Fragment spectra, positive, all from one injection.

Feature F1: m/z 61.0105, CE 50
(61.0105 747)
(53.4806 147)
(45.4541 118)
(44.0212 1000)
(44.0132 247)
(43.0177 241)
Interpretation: Ion formula probably C2H5S+. Another ion of the same compound would help confirm this. The spectrum may be mixed. It comes off at 101 s.

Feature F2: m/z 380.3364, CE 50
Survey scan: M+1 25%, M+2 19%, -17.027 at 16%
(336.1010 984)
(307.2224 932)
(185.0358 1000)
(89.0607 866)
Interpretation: Ion formula probably C20H46NO5+. This scan alone may not settle the call. Much of the strong signal is not assigned to this ion. It comes off at 101 s.

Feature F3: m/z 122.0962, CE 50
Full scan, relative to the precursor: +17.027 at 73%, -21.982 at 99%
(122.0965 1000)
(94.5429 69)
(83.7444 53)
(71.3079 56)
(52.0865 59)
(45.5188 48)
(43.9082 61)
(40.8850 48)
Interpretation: The ion is C8H12N+. This scan alone may not settle the call. It comes off at 101 s.

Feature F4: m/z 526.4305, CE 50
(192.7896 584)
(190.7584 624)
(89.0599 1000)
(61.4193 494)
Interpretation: Ion formula probably C27H60NO8+. This scan alone may not settle the call. Much of the strong signal is not assigned to this ion. It comes off at 101 s.

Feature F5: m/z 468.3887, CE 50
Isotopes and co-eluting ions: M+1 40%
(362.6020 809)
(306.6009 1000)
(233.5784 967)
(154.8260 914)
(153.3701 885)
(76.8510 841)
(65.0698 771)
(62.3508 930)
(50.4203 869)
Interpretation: Ion formula probably C24H54NO7+. This scan alone may not settle the call. Much of the strong signal is not assigned to this ion. It comes off at 101 s.

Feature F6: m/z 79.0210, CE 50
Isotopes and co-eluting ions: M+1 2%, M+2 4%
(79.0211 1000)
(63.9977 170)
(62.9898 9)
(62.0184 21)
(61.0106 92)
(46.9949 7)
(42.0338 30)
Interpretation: Likely Dimethyl sulfoxide, C[S+](C)[O-] (C2H6OS, [M+H]+). It comes off at 102 s.
Possible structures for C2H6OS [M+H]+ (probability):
0.77 Dimethyl sulfoxide, C[S+](C)[O-]
0.23 none of these
Peak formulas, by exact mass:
61.0106 = C2H5S+ loss of H2O
62.9898 = CH3OS+ loss of CH4
79.0211 = precursor

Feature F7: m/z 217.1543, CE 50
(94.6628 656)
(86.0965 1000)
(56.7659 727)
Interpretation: The ion is C10H21N2O3+. This scan alone may not settle the call. Much of the strong signal is not assigned to this ion. It comes off at 102 s.

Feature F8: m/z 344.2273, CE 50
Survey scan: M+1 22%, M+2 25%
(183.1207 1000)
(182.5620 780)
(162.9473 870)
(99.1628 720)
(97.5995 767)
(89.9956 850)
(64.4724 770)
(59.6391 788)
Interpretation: Ion formula probably C14H34NO8+. This scan alone may not settle the call. Much of the strong signal is not assigned to this ion. It comes off at 102 s.

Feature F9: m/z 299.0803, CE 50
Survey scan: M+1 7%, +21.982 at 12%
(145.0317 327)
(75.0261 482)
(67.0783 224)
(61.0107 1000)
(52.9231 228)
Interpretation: Tentatively 5'-Methylthioinosine, CSCC1OC(n2cnc3c(=O)[nH]cnc32)C(O)C1O (C11H14N4O4S, [M+H]+). Class: 5'-deoxyribonucleosides. It comes off at 102 s.
Possible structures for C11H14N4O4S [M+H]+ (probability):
0.65 5'-Methylthioinosine, CSCC1OC(n2cnc3c(=O)[nH]cnc32)C(O)C1O
0.35 none of these
Peak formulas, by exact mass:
61.0107 = C2H5S+
75.0261 = C3H7S+
145.0317 = C6H9O2S+

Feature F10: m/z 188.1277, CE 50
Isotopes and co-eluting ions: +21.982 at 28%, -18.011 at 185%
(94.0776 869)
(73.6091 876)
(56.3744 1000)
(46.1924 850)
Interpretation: The ion is C9H18NO3+. This scan alone may not settle the call. Much of the strong signal is not assigned to this ion. It comes off at 102 s.

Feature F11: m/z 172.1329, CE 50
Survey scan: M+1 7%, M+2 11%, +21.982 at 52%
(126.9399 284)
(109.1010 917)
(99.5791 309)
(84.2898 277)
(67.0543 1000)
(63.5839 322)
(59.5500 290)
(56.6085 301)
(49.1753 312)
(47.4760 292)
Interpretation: The ion is C9H18NO2+. Much of the strong signal is not assigned to this ion. It comes off at 103 s.

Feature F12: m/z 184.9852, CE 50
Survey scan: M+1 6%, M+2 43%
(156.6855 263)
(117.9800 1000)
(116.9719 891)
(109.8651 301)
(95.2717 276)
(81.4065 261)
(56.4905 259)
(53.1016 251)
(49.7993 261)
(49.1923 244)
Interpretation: Reads as inorganic or metal-containing ion. This scan alone may not settle the call. It comes off at 103 s.

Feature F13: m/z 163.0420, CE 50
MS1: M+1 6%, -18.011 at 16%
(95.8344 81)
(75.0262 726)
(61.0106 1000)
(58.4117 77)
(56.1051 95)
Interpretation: Ion C6H11O3S+, likely [M+H]+ of C6H10O3S; structure open. It comes off at 103 s.
Peak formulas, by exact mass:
61.0106 = C2H5S+
75.0262 = C3H7S+ loss of C3H4O3

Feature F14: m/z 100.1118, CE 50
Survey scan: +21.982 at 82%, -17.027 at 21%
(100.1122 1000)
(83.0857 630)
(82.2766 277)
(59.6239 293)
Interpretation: The ion is C6H14N+. Class: Organonitrogen compounds. This scan alone may not settle the call. It comes off at 103 s.
Peak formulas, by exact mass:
83.0857 = C6H11+ loss of NH3
100.1122 = precursor

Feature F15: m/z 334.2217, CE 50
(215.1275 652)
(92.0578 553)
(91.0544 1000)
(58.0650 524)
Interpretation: Ion formula probably C16H32NO6+. Another ion of the same compound would help confirm this. The spectrum may be mixed. It comes off at 103 s.
Peak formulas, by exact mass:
58.0650 = C3H8N+
91.0544 = C7H7+
215.1275 = C11H19O4+

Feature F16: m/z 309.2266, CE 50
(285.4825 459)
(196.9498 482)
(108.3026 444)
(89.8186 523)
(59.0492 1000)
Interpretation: The ion is C15H33O6+. This scan alone may not settle the call. Much of the strong signal is not assigned to this ion. It comes off at 103 s.

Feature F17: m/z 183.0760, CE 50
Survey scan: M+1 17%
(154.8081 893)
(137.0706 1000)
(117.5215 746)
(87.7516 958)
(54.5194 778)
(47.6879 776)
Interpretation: The ion is C8H11N2O3+. This scan alone may not settle the call. Much of the strong signal is not assigned to this ion. It comes off at 103 s.

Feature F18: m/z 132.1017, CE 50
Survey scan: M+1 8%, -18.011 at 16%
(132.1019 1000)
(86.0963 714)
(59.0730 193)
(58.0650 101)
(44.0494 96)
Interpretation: Ion C6H14NO2+, likely [M+H]+ of C6H13NO2; structure open. Class: Carboxylic acids and derivatives. It comes off at 104 s.
Possible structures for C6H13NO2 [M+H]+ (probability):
0.34 Leucine, CC(C)CC(N)C(=O)O
0.04 2-(propylamino)propanoic acid, CCCNC(C)C(=O)O
0.62 none of these
Peak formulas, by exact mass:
44.0494 = C2H6N+ loss of C4H8O2
58.0650 = C3H8N+ loss of C3H6O2
86.0963 = C5H12N+ loss of CH2O2
132.1019 = precursor

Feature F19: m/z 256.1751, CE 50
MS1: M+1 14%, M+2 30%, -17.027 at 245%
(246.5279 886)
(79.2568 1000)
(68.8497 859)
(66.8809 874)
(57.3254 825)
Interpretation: The ion is C10H26NO6+. Another ion of the same compound would help confirm this. Much of the strong signal is not assigned to this ion. It comes off at 104 s.

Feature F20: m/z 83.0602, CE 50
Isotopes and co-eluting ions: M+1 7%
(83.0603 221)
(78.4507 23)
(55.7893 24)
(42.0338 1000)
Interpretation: The ion is C4H7N2+. This scan alone may not settle the call. It comes off at 105 s.
Peak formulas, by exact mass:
42.0338 = C2H4N+ loss of C2H3N
83.0603 = precursor

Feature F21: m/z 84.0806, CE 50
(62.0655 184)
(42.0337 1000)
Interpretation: The ion is C5H10N+. This scan alone may not settle the call. It comes off at 105 s.
Possible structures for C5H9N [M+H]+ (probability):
0.20 Pentanenitrile, CCCCC#N
0.80 none of these
Peak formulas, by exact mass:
42.0337 = C2H4N+ loss of C3H6

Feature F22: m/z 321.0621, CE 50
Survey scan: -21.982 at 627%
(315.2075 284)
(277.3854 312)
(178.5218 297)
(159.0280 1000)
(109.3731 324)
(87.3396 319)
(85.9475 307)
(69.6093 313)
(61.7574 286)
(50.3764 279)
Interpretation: Ion formula probably C11H14N4NaO4S+. Much of the strong signal is not assigned to this ion. It comes off at 105 s.

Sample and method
MS platform: Thermo Orbitrap Exploris 240
Run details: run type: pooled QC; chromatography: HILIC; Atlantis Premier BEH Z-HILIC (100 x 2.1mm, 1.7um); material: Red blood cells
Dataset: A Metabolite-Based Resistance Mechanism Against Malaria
